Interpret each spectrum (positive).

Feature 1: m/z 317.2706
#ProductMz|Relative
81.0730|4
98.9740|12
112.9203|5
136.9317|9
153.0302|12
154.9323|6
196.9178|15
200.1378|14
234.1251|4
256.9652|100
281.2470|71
Ion C18H37O4+, likely [M+H]+ of C18H36O4; structure open. Retention 3.0 min.

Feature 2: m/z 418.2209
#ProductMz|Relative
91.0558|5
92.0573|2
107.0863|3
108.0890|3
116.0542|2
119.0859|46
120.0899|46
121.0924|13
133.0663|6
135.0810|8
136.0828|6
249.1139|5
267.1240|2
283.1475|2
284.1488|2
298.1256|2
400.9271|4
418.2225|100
Ion formula probably C23H32NO6+. The call may need more than this one scan. Retention 0.8 min.

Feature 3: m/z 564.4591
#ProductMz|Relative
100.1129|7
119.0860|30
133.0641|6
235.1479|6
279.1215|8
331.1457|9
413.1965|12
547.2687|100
By mass alone: 119.0860 C9H11+, 100.1129 C6H14N+. Retention 1.4 min.

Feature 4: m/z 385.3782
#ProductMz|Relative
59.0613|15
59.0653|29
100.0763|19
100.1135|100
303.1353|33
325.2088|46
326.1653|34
By mass alone: 100.0763 C5H10NO+, 59.0613 C2H7N2+. Retention 1.9 min.

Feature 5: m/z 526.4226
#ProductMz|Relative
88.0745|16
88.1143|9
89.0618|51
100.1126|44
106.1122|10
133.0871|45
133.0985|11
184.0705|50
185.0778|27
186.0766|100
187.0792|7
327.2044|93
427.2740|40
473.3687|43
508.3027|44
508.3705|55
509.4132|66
By mass alone: 133.0871 C6H13O3+, 100.1126 C6H14N+. Retention 1.8 min.

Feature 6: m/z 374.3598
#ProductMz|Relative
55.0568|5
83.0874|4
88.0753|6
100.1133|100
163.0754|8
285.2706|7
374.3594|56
By mass alone: 100.1133 C6H14N+, 88.0753 C4H10NO+. Candidate ion formulas, none certain: C22H48NO3+ (65% of fragment height). Retention 1.9 min.

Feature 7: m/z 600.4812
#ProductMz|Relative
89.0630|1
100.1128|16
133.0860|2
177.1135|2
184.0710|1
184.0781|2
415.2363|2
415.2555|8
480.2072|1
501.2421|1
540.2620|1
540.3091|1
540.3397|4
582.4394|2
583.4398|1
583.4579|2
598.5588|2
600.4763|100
Losses from the precursor: NH3 to 583.4579. By mass alone: 100.1128 C6H14N+. Candidate ion formulas, none certain: C34H66NO7+ (42% of fragment height). Retention 2.5 min.

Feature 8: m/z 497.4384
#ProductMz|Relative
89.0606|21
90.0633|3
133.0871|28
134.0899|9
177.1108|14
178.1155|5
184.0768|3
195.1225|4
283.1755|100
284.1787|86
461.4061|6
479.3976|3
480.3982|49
By mass alone: 133.0871 C6H13O3+, 89.0606 C4H9O2+. Retention 2.4 min.

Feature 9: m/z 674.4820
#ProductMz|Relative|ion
143.1533|3|
171.1038|4|
184.0718|4|
213.1113|13|C11H17O4+
227.1279|17|C12H19O4+
383.2063|51|
401.2179|46|C20H33O8+
460.2834|11|
461.2842|11|
469.3531|32|C27H49O6+
483.3717|34|C28H51O6+ loss of C8H17NO4
573.4134|4|C35H57O6+ loss of CH11NO4
614.1788|26|
616.1851|8|
633.4266|3|
639.4458|100|C36H63O9+ loss of H2O + NH3
657.4542|34|C36H65O10+ loss of NH3
Ion formula probably C36H68NO10+. Retention 2.2 min.

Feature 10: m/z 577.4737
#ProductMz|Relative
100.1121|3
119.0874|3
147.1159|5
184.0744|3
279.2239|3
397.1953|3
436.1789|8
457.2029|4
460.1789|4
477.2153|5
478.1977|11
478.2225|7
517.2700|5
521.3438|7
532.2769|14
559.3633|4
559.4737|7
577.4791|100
By mass alone: 100.1121 C6H14N+. Retention 1.8 min.

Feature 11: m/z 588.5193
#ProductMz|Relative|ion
100.1143|18|
135.1179|10|C10H15+
161.1311|11|
193.1594|10|C13H21O+
245.2302|25|
263.2419|29|
281.2465|100|C18H33O2+
299.2580|25|C18H35O3+
433.1482|11|
530.2566|15|
535.4633|14|
553.4202|11|
553.4891|20|
571.3211|8|
571.3868|24|
571.4489|9|
571.4941|91|C34H67O6+ loss of NH3
588.5164|79|precursor
[M+NH4]+ of C34H66O6; probably hexadecoxycarbonyloxy hexadecyl carbonate, CCCCCCCCCCCCCCCCOC(=O)OOC(=O)OCCCCCCCCCCCCCCCC or a near isomer. Retention 3.3 min.
Structure candidates for C34H66O6 [M+NH4]+, most likely first: hexadecoxycarbonyloxy hexadecyl carbonate, CCCCCCCCCCCCCCCCOC(=O)OOC(=O)OCCCCCCCCCCCCCCCC: 0.70; not listed: 0.30

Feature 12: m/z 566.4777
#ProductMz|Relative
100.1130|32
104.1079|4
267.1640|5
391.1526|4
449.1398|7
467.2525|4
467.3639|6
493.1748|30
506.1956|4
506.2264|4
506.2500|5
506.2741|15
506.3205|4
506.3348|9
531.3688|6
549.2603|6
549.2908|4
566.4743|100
By mass alone: 104.1079 C5H14NO+, 100.1130 C6H14N+. Retention 1.0 min.

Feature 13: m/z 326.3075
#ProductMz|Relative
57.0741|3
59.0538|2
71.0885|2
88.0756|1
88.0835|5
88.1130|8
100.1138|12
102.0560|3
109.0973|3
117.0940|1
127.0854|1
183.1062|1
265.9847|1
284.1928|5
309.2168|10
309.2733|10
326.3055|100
By mass alone: 102.0560 C4H8NO2+, 88.1130 C5H14N+, 88.0756 C4H10NO+. Retention 3.4 min.

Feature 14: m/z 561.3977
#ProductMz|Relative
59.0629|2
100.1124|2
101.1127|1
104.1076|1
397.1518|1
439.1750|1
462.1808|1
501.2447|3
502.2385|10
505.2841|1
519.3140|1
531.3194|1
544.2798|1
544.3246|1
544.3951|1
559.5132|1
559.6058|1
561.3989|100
Ion formula C28H58NaO9+; adduct and structure open. Another ion of the same compound would help confirm this. Retention 1.7 min.

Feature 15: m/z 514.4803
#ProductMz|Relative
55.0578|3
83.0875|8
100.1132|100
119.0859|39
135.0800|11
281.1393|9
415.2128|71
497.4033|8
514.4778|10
By mass alone: 119.0859 C9H11+, 100.1132 C6H14N+. Retention 2.8 min.

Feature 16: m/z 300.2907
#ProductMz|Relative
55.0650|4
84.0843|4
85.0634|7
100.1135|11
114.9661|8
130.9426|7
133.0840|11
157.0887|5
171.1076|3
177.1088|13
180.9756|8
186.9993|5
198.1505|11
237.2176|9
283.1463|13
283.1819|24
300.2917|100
Ion formula C18H38NO2+; adduct and structure open. This scan alone may not settle the call. Retention 2.4 min.

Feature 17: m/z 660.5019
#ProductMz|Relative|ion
88.1120|6|
125.0973|4|C8H13O+
161.1319|8|C12H17+
171.1010|12|C9H15O3+
227.1277|11|C12H19O4+
245.1382|8|C12H21O5+
313.2751|8|C19H37O3+
369.2261|31|
387.1956|4|
387.2393|42|C20H35O7+
411.1785|3|
455.3750|30|C27H51O5+
483.3700|35|C28H51O6+ loss of C8H19NO3
496.2343|6|
573.3243|13|
625.4672|100|C36H65O8+ loss of H2O + NH3
643.4781|56|C36H67O9+ loss of NH3
660.5038|71|precursor
Ion formula probably C36H70NO9+. Retention 3.1 min.

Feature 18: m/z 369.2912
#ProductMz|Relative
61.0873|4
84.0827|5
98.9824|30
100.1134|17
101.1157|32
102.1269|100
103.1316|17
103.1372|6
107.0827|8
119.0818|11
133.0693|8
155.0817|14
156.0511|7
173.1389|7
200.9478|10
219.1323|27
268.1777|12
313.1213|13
By mass alone: 102.1269 C6H16N+. Retention 1.1 min.

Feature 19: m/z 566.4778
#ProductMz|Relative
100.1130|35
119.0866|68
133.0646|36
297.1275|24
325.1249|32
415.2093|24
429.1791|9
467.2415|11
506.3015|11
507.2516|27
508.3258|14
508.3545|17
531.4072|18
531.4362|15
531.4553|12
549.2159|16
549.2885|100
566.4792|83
By mass alone: 119.0866 C9H11+, 100.1130 C6H14N+. Retention 1.5 min.

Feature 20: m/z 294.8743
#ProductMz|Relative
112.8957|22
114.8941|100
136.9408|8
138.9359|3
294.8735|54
Likely inorganic or metal-containing ion. Retention 0.4 min.

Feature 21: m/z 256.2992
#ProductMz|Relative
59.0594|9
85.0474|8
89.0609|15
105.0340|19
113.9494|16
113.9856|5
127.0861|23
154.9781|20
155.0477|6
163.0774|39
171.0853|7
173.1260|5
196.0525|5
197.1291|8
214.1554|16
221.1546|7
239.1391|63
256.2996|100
Unassigned. Retention 3.0 min.

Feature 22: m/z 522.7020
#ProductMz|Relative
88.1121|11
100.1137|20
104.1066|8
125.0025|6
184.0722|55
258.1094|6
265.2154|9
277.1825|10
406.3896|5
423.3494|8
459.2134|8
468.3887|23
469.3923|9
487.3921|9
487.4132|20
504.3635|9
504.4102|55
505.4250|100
By mass alone: 104.1066 C5H14NO+, 88.1121 C5H14N+. Retention 2.4 min.

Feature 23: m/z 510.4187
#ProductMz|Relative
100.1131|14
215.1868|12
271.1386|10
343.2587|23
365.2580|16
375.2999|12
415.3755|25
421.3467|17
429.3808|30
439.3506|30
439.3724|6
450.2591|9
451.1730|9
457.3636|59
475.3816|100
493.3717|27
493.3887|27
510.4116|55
Losses from the precursor: H2O + NH3 to 475.3816. By mass alone: 100.1131 C6H14N+. Retention 1.1 min.

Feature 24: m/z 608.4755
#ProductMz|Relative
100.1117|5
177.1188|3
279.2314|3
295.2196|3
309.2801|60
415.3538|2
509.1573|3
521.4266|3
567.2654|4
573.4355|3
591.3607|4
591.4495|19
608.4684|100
Losses from the precursor: NH3 to 591.4495. By mass alone: 100.1117 C6H14N+. Retention 2.9 min.

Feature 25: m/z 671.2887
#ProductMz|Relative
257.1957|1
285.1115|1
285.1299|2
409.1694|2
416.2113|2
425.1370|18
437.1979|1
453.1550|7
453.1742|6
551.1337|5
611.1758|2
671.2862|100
Ion formula probably C30H48NaO15+. Another ion of the same compound would help confirm this. Retention 0.5 min.

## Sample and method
Organism: Homo sapiens
Run details: treatment: rest; method: reversed-phase LC-MS, positive mode, QTOF; clinical group: healthy control; material: plasma
Data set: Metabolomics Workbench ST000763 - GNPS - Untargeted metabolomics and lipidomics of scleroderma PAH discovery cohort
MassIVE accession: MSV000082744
